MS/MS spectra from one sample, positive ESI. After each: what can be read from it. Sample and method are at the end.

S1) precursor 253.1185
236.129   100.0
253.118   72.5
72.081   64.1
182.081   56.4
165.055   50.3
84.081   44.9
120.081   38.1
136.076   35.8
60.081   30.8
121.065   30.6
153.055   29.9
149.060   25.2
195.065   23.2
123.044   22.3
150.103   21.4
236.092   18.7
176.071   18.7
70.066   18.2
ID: Ion C12H17N2O4+, likely [M+H]+ of C12H16N2O4; structure open. RT = 0.5 min.
Peaks:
  253.118 = C12H17N2O4+ (precursor)
  236.092 = C12H14NO4+ (loss of NH3)
  195.065 = C10H11O4+ (loss of C2H6N2)
  182.081 = C9H12NO3+ (loss of C3H5NO)
  176.071 = C10H10NO2+ (loss of C2H7NO2)
  165.055 = C9H9O3+ (loss of C3H8N2O)
  153.055 = C8H9O3+ (loss of C4H8N2O)
  149.060 = C9H9O2+ (loss of C3H8N2O2)
  136.076 = C8H10NO+ (loss of C4H7NO3)
  123.044 = C7H7O2+ (loss of C5H10N2O2)
  121.065 = C8H9O+ (loss of C4H8N2O3)
  120.081 = C8H10N+ (loss of C4H7NO4)
  84.081 = C5H10N+ (loss of C7H7NO4)
  72.081 = C4H10N+ (loss of C8H7NO4)
  70.066 = C4H8N+ (loss of C8H9NO4)
  60.081 = C3H10N+ (loss of C9H7NO4)
Ranked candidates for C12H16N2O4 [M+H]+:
  CC(N)C(=O)NC(Cc1ccc(O)cc1)C(=O)O (41%)
  H-Beta-Ala-Tyr-OH, NCCC(=O)NC(Cc1ccc(O)cc1)C(=O)O (7%)
  none of these (52%)

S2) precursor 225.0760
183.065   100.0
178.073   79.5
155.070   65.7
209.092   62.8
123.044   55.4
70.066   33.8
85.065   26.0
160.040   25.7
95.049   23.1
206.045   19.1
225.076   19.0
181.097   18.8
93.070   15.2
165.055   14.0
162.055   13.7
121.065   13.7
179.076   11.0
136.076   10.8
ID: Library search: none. No confident formula. Neutral losses: C2H2O to 183.065, C2H4O2 to 165.055. Fragments with one fitting formula: 155.070 C8H11O3+, 123.044 C7H7O2+, 121.065 C8H9O+, 95.049 C6H7O+, 93.070 C7H9+, 85.065 C5H9O+, 70.066 C4H8N+. Often a marker: 70.066 (proline immonium); isomers are possible. RT = 0.4 min

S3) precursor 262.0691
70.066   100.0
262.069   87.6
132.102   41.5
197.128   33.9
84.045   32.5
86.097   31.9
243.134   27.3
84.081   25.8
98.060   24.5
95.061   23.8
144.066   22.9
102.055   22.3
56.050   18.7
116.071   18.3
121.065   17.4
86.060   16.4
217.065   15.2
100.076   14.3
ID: Likely CC(=O)NC(Cc1ccc(O)c(O)c1)C(=O)O or a close isomer (C11H13NO5, [M+Na]+). Another ion of the same compound would help confirm this. RT = 0.7 min.
Peaks:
  262.069 = C11H13NNaO5+ (precursor)
  144.066 = C6H10NO3+ (loss of C5H3NaO2)
  121.065 = C8H9O+ (loss of C3H4NNaO4)
  116.071 = C5H10NO2+ (loss of C6H3NaO3)
  102.055 = C4H8NO2+ (loss of C7H5NaO3)
  100.076 = C5H10NO+ (loss of C6H3NaO4)
  98.060 = C5H8NO+ (loss of C6H5NaO4)
  86.060 = C4H8NO+ (loss of C7H5NaO4)
  84.081 = C5H10N+ (loss of C6H3NaO5)
  84.045 = C4H6NO+ (loss of C7H7NaO4)
  70.066 = C4H8N+ (loss of C7H5NaO5)
  56.050 = C3H6N+

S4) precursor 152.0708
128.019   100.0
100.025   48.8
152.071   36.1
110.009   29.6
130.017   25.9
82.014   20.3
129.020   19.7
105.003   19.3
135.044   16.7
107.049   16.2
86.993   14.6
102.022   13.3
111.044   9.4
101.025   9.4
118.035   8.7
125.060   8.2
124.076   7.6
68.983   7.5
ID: Composition C8H10NO2+; not identified further. Much of the strong signal is not assigned to this ion. RT = 0.7 min

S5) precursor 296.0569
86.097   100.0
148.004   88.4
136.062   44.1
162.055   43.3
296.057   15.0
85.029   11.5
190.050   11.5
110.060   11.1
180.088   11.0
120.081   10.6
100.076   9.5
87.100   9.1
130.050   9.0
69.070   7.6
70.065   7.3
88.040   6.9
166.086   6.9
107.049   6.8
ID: Tentative composition C11H15NNaO5S+. RT = 1.1 min.
Peaks:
  296.057 = C11H15NNaO5S+ (precursor)
  190.050 = C10H8NO3+ (loss of CH7NaO2S)
  166.086 = C9H12NO2+ (loss of C2H3NaO3S)
  162.055 = C9H8NO2+ (loss of C2H7NaO3S)
  130.050 = C5H8NO3+ (loss of C6H7NaO2S)
  120.081 = C8H10N+ (loss of C3H5NaO5S)
  110.060 = C6H8NO+ (loss of C5H7NaO4S)
  107.049 = C7H7O+ (loss of C4H8NNaO4S)
  100.076 = C5H10NO+ (loss of C6H5NaO4S)
  88.040 = C3H6NO2+
  86.097 = C5H12N+
  85.029 = C4H5O2+
  70.065 = C4H8N+
  69.070 = C5H9+

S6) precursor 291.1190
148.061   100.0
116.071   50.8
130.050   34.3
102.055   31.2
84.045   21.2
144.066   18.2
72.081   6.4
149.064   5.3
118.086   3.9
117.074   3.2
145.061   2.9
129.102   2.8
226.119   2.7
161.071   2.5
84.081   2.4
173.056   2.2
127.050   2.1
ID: [M+H]+ of C11H18N2O7; a weak lead is CC(O)C(=O)NC(C)C(=O)NC(CCC(=O)O)C(=O)O or something close to it. RT = 0.4 min.
Peaks:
  148.061 = C5H10NO4+ (loss of C6H9NO3)
  144.066 = C6H10NO3+ (loss of C5H9NO4)
  130.050 = C5H8NO3+ (loss of C6H11NO4)
  116.071 = C5H10NO2+ (loss of C6H9NO5)
  102.055 = C4H8NO2+ (loss of C7H11NO5)
  84.045 = C4H6NO+
  72.081 = C4H10N+
Ranked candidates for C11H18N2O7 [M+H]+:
  CC(O)C(=O)NC(C)C(=O)NC(CCC(=O)O)C(=O)O (68%)
  none of these (32%)

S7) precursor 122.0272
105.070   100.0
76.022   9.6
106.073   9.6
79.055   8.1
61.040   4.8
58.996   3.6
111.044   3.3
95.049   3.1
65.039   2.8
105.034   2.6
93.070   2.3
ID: Tentative composition C3H8NO2S+. Much of the strong signal is not assigned to this ion. RT = 0.7 min

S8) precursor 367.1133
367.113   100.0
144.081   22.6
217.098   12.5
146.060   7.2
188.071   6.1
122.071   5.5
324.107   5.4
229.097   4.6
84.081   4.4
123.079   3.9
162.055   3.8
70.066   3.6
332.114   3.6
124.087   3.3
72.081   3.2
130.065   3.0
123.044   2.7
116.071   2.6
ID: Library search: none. No confident formula. Neutral losses: HNCO to 324.107. Fragments with one fitting formula: 146.060 C9H8NO+, 144.081 C10H10N+, 130.065 C9H8N+, 124.087 C6H10N3+, 123.044 C7H7O2+, 122.071 C6H8N3+, 116.071 C5H10NO2+, 84.081 C5H10N+, 72.081 C4H10N+, 70.066 C4H8N+. Often a marker: 84.081 (lysine or pipecolate immonium), 70.066 (proline immonium); isomers are possible. RT = 1.0 min

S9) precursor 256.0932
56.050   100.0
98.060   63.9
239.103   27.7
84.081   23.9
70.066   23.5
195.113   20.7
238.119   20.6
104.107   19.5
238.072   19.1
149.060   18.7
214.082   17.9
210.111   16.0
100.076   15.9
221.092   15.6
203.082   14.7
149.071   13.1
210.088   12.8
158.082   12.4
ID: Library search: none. Candidate ion formulas, none certain: C10H14N3O5+, score 0.85. Top candidate: [M+H]+ of C10H13N3O5. If C10H14N3O5+: fragments: 214.082 C8H12N3O4+, 210.088 C9H12N3O3+, 158.082 C7H12NO3+, 149.071 C8H9N2O+, 149.060 C9H9O2+, 100.076 C5H10NO+, 98.060 C5H8NO+, 84.081 C5H10N+, 70.066 C4H8N+, 56.050 C3H6N+. Neutral losses: C2H2O to 214.082, CH2O2 to 210.088. RT = 0.5 min

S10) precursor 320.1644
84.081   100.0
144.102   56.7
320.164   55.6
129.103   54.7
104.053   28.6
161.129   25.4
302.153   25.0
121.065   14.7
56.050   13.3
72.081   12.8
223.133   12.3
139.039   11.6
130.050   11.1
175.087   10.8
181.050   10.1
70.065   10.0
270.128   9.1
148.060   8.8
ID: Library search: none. Candidate ion formulas, none certain: C13H26N3O4S+, score 0.26. Neutral losses: H2O to 302.153. Fragments with one fitting formula: 161.129 C7H17N2O2+, 148.060 C5H10NO4+, 144.102 C7H14NO2+, 130.050 C5H8NO3+, 129.103 C6H13N2O+, 121.065 C8H9O+, 84.081 C5H10N+, 72.081 C4H10N+, 70.065 C4H8N+, 56.050 C3H6N+. Often a marker: 84.081 (lysine or pipecolate immonium); isomers are possible. RT = 1.1 min

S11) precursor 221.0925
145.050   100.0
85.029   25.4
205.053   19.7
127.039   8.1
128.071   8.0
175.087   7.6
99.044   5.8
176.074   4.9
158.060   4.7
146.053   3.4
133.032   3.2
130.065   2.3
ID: Tentative composition C11H13N2O3+. Much of the strong signal is not assigned to this ion. RT = 0.4 min

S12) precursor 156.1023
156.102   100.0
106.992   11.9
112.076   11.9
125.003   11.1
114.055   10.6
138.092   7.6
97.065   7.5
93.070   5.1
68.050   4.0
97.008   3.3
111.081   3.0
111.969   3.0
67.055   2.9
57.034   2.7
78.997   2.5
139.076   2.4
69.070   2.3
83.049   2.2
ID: Composition C8H14NO2+; not identified further. RT = 0.9 min.
Peaks:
  156.102 = C8H14NO2+ (precursor)
  139.076 = C8H11O2+ (loss of NH3)
  138.092 = C8H12NO+ (loss of H2O)
  114.055 = C5H8NO2+ (loss of C3H6)
  112.076 = C6H10NO+ (loss of C2H4O)
  111.081 = C7H11O+ (loss of CH3NO)
  97.065 = C6H9O+ (loss of C2H5NO)
  93.070 = C7H9+ (loss of CH5NO2)
  83.049 = C5H7O+ (loss of C3H7NO)
  69.070 = C5H9+ (loss of C3H5NO2)
  68.050 = C4H6N+ (loss of C4H8O2)
  67.055 = C5H7+ (loss of C3H7NO2)
  57.034 = C3H5O+ (loss of C5H9NO)

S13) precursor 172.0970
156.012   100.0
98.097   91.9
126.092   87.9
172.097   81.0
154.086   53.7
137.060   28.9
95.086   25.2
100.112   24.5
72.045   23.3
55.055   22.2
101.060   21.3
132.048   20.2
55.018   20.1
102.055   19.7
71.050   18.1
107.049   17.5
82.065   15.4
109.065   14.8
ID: Composition C8H14NO3+; not identified further. RT = 0.8 min.
Peaks:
  172.097 = C8H14NO3+ (precursor)
  154.086 = C8H12NO2+ (loss of H2O)
  137.060 = C8H9O2+ (loss of H2O + NH3)
  126.092 = C7H12NO+ (loss of CH2O2)
  109.065 = C7H9O+ (loss of CH5NO2)
  107.049 = C7H7O+ (loss of CH7NO2)
  102.055 = C4H8NO2+ (loss of C4H6O)
  101.060 = C5H9O2+ (loss of C3H5NO)
  100.112 = C6H14N+ (loss of C2O3)
  98.097 = C6H12N+ (loss of C2H2O3)
  95.086 = C7H11+ (loss of CH3NO3)
  82.065 = C5H8N+ (loss of C3H6O3)
  72.045 = C3H6NO+ (loss of C5H8O2)
  71.050 = C4H7O+ (loss of C4H7NO2)
  55.055 = C4H7+ (loss of C4H7NO3)
  55.018 = C3H3O+ (loss of C5H11NO2)

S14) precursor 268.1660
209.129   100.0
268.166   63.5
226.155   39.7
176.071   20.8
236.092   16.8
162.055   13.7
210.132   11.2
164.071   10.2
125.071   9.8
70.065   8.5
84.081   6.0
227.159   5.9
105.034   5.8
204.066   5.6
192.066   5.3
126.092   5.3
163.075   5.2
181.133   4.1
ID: Tentative composition C13H22N3O3+. RT = 1.1 min.
Peaks:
  268.166 = C13H22N3O3+ (precursor)
  226.155 = C11H20N3O2+ (loss of C2H2O)
  209.129 = C11H17N2O2+ (loss of C2H5NO)
  181.133 = C10H17N2O+ (loss of C3H5NO2)
  176.071 = C10H10NO2+ (loss of C3H12N2O)
  164.071 = C9H10NO2+ (loss of C4H12N2O)
  163.075 = C10H11O2+ (loss of C3H11N3O)
  126.092 = C7H12NO+ (loss of C6H10N2O2)
  125.071 = C6H9N2O+ (loss of C7H13NO2)
  105.034 = C7H5O+ (loss of C6H17N3O2)
  84.081 = C5H10N+ (loss of C8H12N2O3)
  70.065 = C4H8N+ (loss of C9H14N2O3)
Ranked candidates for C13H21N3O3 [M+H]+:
  CC(=O)NCCCCC1NC(=O)C2CCCN2C1=O (in silico) (14%)
  none of these (86%)

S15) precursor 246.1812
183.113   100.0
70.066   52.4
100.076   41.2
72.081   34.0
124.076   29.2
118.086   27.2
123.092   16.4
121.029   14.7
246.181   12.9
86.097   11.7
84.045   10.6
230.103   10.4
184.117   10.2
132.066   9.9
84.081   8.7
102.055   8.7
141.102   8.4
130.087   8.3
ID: Composition C11H24N3O3+; not identified further. A better scan would help confirm this. RT = 0.4 min.
Peaks:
  246.181 = C11H24N3O3+ (precursor)
  183.113 = C9H15N2O2+ (loss of C2H9NO)
  141.102 = C7H13N2O+ (loss of C4H11NO2)
  132.066 = C5H10NO3+ (loss of C6H14N2)
  130.087 = C6H12NO2+ (loss of C5H12N2O)
  124.076 = C7H10NO+ (loss of C4H14N2O2)
  123.092 = C7H11N2+ (loss of C4H13NO3)
  121.029 = C7H5O2+ (loss of C4H19N3O)
  118.086 = C5H12NO2+ (loss of C6H12N2O)
  102.055 = C4H8NO2+ (loss of C7H16N2O)
  100.076 = C5H10NO+ (loss of C6H14N2O2)
  86.097 = C5H12N+ (loss of C6H12N2O3)
  84.081 = C5H10N+ (loss of C6H14N2O3)
  84.045 = C4H6NO+ (loss of C7H18N2O2)
  72.081 = C4H10N+ (loss of C7H14N2O3)
  70.066 = C4H8N+ (loss of C7H16N2O3)

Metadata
Source: Mus musculus
Mass spectrometer: Q Exactive
Material: feces
Method: C18 positive mode DDA Q Exactive
Project: Maternal Infant Mouse Antibiotics
